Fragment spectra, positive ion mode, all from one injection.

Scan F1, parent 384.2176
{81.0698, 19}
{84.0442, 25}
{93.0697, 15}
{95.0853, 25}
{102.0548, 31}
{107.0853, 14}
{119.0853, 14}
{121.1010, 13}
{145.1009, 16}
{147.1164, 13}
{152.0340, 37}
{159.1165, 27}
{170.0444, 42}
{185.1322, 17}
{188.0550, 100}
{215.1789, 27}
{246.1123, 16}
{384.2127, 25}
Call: Small ions: 170.0444 C7H8NO4+, 159.1165 C12H15+, 102.0548 C4H8NO2+. No confident formula. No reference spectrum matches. tR 379 s.

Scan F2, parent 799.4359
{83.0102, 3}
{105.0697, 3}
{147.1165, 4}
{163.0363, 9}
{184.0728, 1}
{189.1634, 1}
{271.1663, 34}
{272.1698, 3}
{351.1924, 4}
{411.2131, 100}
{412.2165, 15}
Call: Ion C46H64NaO10+, likely [2M+Na]+ of C23H32O5; structure open. Likely class: Prenol lipids. Another ion of the same compound would help confirm this. Confidence 0.80. tR 382 s.

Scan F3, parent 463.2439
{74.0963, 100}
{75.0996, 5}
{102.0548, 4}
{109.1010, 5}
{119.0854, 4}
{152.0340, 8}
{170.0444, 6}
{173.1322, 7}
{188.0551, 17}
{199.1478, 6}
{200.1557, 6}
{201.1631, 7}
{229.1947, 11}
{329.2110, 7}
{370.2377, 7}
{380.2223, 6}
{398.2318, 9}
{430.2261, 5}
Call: Ion formula probably C27H36NaO5+. A better scan would help confirm this. Some main peaks are unassigned, so the spectrum may be mixed. tR 383 s.

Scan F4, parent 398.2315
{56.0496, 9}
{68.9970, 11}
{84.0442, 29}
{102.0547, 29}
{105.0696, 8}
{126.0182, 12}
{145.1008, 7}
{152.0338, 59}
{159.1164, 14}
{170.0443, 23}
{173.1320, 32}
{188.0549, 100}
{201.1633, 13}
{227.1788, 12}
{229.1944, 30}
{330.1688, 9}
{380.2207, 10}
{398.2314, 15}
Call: Ion C24H32NO4+, likely [M+H]+ of C24H31NO4; structure open. Likely class: Pyrrolines. Confidence 0.94. tR 385 s.
Structure candidates for C24H31NO4 [M+H]+, most likely first: 0.15 Altercrasin E, CC=CC1C=C2C=CC3CC(C)CCC3C2(C)C(=O)C12C(=O)NC(C(C)O)C2=O | 0.10 CC=CC=CC1C=CC2CC(C)C=CC2C1(C)C(O)=C1C(=O)NC(C(C)O)C1=O (in silico) | 0.75 something else

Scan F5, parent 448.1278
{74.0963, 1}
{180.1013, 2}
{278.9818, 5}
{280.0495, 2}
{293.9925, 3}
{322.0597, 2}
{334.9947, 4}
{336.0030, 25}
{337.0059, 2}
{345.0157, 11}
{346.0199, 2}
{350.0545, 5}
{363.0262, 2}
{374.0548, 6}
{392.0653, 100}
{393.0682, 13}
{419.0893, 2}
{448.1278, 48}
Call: Likely metal adduct ion. Confidence 0.50. tR 386 s.

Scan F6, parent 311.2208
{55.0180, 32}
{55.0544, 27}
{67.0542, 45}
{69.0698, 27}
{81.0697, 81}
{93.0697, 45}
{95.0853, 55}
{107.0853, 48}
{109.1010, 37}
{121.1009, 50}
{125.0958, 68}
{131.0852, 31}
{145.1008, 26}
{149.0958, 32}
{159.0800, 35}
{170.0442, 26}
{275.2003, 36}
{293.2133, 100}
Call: Precursor loses 2 H2O to 275.2003. Composition C18H31O4+; not identified further. Confidence 1.00. tR 386 s.

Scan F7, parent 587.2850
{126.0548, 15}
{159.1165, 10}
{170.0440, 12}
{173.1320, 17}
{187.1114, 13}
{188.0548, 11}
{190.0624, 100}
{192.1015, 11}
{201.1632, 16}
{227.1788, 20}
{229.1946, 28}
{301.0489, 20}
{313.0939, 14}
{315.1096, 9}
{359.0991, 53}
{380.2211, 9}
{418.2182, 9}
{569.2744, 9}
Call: Ion formula probably C33H39N4O6+. This spectrum alone may not be enough to confirm it. Confidence 0.67. tR 387 s.

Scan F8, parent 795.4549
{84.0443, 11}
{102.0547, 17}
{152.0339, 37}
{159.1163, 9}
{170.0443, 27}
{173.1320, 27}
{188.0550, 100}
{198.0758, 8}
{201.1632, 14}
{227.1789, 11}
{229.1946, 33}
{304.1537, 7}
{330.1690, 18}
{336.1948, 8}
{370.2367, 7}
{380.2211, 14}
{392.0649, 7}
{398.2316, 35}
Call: Ion formula probably C48H63N2O8+. Confidence 0.77. tR 388 s.
Structure candidates for C24H31NO4 [2M+H]+, most likely first: 0.12 Altercrasin E, CC=CC1C=C2C=CC3CC(C)CCC3C2(C)C(=O)C12C(=O)NC(C(C)O)C2=O | 0.07 CC=CC=CC1C=CC2CC(C)C=CC2C1(C)C(O)=C1C(=O)NC(C(C)O)C1=O (in silico) | 0.81 something else

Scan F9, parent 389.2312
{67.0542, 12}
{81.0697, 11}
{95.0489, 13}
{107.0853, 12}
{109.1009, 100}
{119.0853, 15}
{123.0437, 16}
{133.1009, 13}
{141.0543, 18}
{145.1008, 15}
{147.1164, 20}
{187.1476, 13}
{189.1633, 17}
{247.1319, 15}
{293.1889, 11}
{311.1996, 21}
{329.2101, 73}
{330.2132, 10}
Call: Precursor loses C2H4O2 to 329.2101. Fragment formulas: 329.2101 C21H29O3+, 311.1996 C21H27O2+, 147.1164 C11H15+, 109.1009 C8H13+. Ion C23H33O5+, likely [M+H]+ of C23H32O5; structure open. Likely class: Prenol lipids. Confidence 0.89. tR 389 s.
Structure candidates for C23H32O5 [M+H]+, most likely first: 0.11 Tricycloalternarene b, CC(=O)OCC(C)=CCCC(C)C1=CCC2(C)OC3=C(CC12)C(=O)C(O)CC3 | 0.04 CC(=O)OC(C)(C)C=CCC(C)C1=CCC2(C)OC3=C(CC12)C(=O)C(O)CC3 (in silico) | 0.04 CC(=O)OCC(C)=CCCC(C)C1=CCC2(C)OC3=C(CC12)C(=O)CCC3O (in silico) | 0.81 something else

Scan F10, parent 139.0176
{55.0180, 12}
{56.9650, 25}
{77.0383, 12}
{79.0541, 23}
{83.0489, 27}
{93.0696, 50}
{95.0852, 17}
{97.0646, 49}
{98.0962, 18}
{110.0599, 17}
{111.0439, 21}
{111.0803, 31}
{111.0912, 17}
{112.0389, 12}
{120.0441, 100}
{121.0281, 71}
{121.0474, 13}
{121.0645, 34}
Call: Probably not a sample metabolite as such: calcium adduct ion, CaC4H7N2O+. A better scan would help confirm this. Confidence 0.77. tR 389 s.

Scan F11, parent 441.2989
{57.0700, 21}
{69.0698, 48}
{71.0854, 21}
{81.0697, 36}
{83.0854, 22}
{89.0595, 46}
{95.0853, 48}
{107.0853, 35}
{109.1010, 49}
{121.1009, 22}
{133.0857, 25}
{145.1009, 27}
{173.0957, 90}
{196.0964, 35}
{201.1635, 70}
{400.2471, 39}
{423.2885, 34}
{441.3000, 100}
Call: Precursor loses H2O to 423.2885. Fragments: 201.1635 C15H21+, 173.0957 C12H13O+. Ion C28H41O4+, likely [M+H]+ of C28H40O4; structure open. Confidence 0.78. tR 391 s.

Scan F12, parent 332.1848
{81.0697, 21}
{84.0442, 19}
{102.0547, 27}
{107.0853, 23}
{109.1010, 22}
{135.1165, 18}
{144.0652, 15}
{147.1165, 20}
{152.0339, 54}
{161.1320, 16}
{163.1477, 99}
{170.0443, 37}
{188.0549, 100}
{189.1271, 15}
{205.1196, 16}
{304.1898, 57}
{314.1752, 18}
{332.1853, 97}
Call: Precursor loses H2O to 314.1752, CO to 304.1898. Fragment formulas: 304.1898 C18H26NO3+, 163.1477 C12H19+. Composition C19H26NO4+; not identified further. Confidence 1.00. tR 391 s.

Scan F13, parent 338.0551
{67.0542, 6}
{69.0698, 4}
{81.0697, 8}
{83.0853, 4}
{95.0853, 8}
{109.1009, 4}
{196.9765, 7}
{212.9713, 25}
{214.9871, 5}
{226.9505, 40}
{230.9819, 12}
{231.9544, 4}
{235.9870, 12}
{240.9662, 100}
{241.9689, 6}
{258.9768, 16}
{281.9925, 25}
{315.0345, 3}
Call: Likely inorganic or metal-containing ion. Confidence 0.80. tR 392 s.

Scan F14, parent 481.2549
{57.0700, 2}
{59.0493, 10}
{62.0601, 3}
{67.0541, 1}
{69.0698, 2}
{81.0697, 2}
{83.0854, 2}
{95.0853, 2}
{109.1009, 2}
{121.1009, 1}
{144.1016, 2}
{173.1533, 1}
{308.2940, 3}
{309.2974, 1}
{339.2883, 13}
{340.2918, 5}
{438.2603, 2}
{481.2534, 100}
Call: Composition C27H38NaO6+; not identified further. Another ion of the same compound would help confirm this. tR 393 s.

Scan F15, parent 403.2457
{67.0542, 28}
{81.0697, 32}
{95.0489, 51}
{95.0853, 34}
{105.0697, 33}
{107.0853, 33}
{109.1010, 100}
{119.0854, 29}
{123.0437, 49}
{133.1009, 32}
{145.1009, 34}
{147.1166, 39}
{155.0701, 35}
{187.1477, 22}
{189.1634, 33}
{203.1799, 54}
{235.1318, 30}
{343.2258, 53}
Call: Precursor loses C2H4O2 to 343.2258. Ion C24H35O5+, likely [M+H]+ of C24H34O5; structure open. Likely class: Prenol lipids. Confidence 0.78. tR 394 s.

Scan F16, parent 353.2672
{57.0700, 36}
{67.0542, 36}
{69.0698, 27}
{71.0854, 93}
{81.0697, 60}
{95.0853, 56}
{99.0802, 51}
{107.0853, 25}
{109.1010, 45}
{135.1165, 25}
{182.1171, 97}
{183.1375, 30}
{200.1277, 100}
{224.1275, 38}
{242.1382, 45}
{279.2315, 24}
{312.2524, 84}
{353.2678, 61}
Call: Composition C21H37O4+; not identified further. Confidence 0.94. tR 394 s.

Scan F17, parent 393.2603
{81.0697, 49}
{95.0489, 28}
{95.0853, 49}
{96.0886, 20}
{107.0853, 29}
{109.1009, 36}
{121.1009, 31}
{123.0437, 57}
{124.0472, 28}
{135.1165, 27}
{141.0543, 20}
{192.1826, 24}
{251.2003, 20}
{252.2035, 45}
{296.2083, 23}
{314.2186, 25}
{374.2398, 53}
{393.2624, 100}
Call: Ion formula probably C21H38NaO5+. A better scan would help confirm this. tR 394 s.

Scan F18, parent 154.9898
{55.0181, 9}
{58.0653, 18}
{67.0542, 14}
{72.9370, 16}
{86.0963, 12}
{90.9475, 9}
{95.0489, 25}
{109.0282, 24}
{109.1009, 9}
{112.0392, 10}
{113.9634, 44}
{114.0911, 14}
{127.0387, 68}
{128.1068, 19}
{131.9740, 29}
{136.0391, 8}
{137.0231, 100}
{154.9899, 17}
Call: Probably not a sample metabolite as such: iron adduct ion, FeC4H7N2O+. Confidence 0.93. tR 395 s.

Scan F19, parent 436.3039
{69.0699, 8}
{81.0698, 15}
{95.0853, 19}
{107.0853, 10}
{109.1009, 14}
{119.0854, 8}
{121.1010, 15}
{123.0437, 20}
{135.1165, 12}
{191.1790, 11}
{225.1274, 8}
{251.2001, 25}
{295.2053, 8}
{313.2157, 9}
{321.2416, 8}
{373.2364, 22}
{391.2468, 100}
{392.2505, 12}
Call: Precursor loses C2H7N to 391.2468. Ion C25H42NO5+, likely [M+NH4]+ of C25H38O5; structure open. Confidence 0.77. tR 395 s.

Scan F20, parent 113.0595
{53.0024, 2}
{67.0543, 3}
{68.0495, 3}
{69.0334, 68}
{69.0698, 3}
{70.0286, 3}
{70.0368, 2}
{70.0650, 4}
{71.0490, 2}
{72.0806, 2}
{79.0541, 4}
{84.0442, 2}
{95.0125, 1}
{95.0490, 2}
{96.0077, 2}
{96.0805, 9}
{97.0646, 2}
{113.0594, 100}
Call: Tentatively (Hydroxyethyl)methacrylate, C=C(C)C(=O)OCCO (C6H10O3, [M+H-H2O]+). Confidence 0.67. tR 396 s.
Structure candidates for C6H10O3 [M+H-H2O]+, most likely first: 0.67 (Hydroxyethyl)methacrylate, C=C(C)C(=O)OCCO | 0.33 something else

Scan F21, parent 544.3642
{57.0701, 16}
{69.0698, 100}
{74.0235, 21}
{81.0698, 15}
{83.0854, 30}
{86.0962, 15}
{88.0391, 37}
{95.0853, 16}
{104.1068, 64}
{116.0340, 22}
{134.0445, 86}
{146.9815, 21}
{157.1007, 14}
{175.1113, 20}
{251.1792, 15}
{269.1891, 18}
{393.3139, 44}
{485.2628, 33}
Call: Ion formula probably C32H50NO6+. Another ion of the same compound would help confirm this. Confidence 0.60. tR 397 s.

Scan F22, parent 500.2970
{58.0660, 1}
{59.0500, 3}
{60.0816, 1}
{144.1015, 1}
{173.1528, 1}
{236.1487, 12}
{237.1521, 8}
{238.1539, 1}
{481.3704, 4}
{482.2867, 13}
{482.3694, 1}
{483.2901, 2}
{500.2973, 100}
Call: Precursor loses H2O to 482.2867. Small ions: 144.1015 C7H14NO2+. No confident formula. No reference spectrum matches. tR 397 s.

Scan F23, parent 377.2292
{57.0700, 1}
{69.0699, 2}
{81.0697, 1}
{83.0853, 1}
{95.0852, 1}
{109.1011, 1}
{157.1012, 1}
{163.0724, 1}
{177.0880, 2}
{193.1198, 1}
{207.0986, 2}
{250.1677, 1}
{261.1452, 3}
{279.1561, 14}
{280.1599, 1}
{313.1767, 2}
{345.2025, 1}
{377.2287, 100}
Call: Assigned ions: 279.1561 C14H24NaO4+, 261.1452 C14H22NaO3+. Ion C20H34NaO5+, likely [M+Na]+ of C20H34O5; structure open. Confidence 0.83. tR 397 s.

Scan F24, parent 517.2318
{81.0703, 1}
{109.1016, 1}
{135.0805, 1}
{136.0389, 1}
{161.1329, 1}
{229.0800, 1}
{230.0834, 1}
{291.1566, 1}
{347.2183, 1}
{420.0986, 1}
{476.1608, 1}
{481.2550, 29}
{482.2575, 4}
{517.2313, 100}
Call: Precursor loses HCl to 481.2550. Ion C27H39ClNaO6+, likely [M+Na]+ of C27H39ClO6; structure open. Confidence 0.82. tR 398 s.

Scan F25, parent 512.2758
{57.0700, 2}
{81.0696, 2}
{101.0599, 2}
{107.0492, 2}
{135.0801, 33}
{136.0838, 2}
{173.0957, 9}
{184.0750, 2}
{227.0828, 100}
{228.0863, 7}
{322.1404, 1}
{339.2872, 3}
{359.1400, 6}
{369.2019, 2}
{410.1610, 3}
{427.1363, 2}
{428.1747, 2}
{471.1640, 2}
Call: Main product ions: 227.0828 C12H16ClO2+, 173.0957 C12H13O+, 135.0801 C9H11O+. Ion C27H43ClNO6+, likely [M+NH4]+ of C27H39ClO6; structure open. Likely class: Benzene and substituted derivatives. Confidence 0.81. tR 399 s.
Structure candidates for C27H39ClO6 [M+NH4]+, most likely first: 0.19 CCCCOCCOCC(O)COc1ccc(C(C)(C)c2ccc(OCC(O)CCl)cc2)cc1 (in silico) | 0.81 something else

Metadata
Source: Alternaria
Instrument: Q Exactive
Study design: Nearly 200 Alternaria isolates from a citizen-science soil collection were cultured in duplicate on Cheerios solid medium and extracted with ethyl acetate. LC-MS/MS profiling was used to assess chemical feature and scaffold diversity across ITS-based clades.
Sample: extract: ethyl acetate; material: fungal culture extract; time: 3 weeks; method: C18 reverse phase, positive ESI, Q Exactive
Title: Chemical and Genetic Fungal Diversity
MassIVE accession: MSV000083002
